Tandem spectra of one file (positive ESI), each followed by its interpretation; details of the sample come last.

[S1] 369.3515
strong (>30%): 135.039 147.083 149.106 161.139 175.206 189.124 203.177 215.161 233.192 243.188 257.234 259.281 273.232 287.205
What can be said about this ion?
Composition C27H45+; not identified further. A better scan would help confirm this. Some main peaks are unassigned, so the spectrum may be mixed. Observed at 19.4 min.

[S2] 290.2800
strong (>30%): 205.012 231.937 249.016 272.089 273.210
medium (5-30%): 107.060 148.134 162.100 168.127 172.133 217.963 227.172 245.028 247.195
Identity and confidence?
Unassigned. Observed at 1.3 min.

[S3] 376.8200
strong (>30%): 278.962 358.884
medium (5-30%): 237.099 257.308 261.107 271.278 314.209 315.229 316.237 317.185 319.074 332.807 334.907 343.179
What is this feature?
Likely inorganic or metal-containing ion. A better scan would help confirm this. (p = 0.78). Observed at 2.3 min.

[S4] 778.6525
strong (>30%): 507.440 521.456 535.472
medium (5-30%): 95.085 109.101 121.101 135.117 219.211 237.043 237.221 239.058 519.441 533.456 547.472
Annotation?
Low-mass fragments fit 135.117 C10H15+, 121.101 C9H13+, 109.101 C8H13+, 95.085 C7H11+. Observed at 26.4 min.

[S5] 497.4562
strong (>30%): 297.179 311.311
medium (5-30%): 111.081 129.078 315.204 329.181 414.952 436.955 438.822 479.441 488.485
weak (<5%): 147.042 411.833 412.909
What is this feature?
Composition C31H61O4+; not identified further. A better scan would help confirm this. Some main peaks are unassigned, so the spectrum may be mixed. Observed at 1.7 min.

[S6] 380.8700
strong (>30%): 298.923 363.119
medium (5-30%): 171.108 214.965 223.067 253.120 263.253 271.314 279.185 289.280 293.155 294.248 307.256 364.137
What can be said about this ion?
Likely inorganic or metal-containing ion. A better scan would help confirm this. (p = 0.78). Observed at 2.9 min.

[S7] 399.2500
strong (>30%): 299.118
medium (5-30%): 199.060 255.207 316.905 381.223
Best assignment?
Ion formula probably C18H40O7P+. A better scan would help confirm this. Some main peaks are unassigned, so the spectrum may be mixed. Observed at 2.5 min.

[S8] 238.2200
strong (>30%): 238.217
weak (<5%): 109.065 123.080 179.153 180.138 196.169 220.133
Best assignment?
Unassigned. Observed at 3.8 min.

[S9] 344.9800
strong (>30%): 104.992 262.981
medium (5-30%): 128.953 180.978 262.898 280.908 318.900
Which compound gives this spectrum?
Likely inorganic or metal-containing ion. (p = 0.80). Observed at 3.4 min.

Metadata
Mass spectrometer: LTQ Velos ETD
Study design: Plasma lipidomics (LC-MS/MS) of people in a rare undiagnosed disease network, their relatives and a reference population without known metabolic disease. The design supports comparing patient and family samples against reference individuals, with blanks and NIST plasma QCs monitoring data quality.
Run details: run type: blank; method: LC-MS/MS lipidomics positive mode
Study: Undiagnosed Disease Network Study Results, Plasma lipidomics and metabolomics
